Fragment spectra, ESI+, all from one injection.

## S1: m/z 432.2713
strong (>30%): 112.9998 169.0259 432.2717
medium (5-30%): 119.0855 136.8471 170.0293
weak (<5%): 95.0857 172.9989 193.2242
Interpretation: Small ions: 119.0855 C9H11+, 95.0857 C7H11+. It comes off at 5.2 min.

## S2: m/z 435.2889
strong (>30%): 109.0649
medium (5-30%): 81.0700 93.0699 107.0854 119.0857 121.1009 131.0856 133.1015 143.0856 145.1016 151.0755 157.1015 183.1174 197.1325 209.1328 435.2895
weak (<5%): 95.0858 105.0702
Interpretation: Tentative composition C29H39O3+. It comes off at 5.4 min.
Peak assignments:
  435.2895 C29H39O3+ precursor
  209.1328 C16H17+
  197.1325 C15H17+
  183.1174 C14H15+
  157.1015 C12H13+
  151.0755 C9H11O2+
  145.1016 C11H13+
  143.0856 C11H11+
  133.1015 C10H13+
  131.0856 C10H11+
  121.1009 C9H13+
  119.0857 C9H11+
  109.0649 C7H9O+
  107.0854 C8H11+
  105.0702 C8H9+
  95.0858 C7H11+
  93.0699 C7H9+
  81.0700 C6H9+

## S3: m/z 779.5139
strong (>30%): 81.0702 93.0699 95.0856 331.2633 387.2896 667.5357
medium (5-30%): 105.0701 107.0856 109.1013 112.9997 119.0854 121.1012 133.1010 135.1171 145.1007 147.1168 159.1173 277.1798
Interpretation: Small ions: 159.1173 C12H15+, 147.1168 C11H15+, 145.1007 C11H13+, 135.1171 C10H15+, 133.1010 C10H13+, 121.1012 C9H13+, 119.0854 C9H11+, 109.1013 C8H13+, 107.0856 C8H11+, 105.0701 C8H9+, 95.0856 C7H11+, 93.0699 C7H9+, 81.0702 C6H9+. It comes off at 6.5 min.

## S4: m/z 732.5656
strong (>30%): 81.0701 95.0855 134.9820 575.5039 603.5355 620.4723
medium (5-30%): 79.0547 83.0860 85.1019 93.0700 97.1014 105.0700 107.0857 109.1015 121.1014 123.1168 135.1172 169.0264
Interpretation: Small ions: 135.1172 C10H15+, 123.1168 C9H15+, 121.1014 C9H13+, 109.1015 C8H13+, 107.0857 C8H11+, 105.0700 C8H9+, 97.1014 C7H13+, 95.0855 C7H11+, 93.0700 C7H9+, 85.1019 C6H13+, 83.0860 C6H11+, 81.0701 C6H9+, 79.0547 C6H7+. It comes off at 7.2 min.

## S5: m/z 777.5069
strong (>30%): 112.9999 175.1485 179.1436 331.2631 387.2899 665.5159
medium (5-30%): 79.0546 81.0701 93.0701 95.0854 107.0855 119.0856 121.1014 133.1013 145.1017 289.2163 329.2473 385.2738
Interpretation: Small ions: 145.1017 C11H13+, 133.1013 C10H13+, 121.1014 C9H13+, 119.0856 C9H11+, 107.0855 C8H11+, 95.0854 C7H11+, 93.0701 C7H9+, 81.0701 C6H9+, 79.0546 C6H7+. It comes off at 7.7 min.

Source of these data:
Species: Cucumis melo (melon)
Acquired on: Q Exactive
Run details: treatment: Bacillus subtilis 3610 alone; material: leaves; time: 5 days
Project: bacterized leaves
Tags: Leaves changes after bacterization
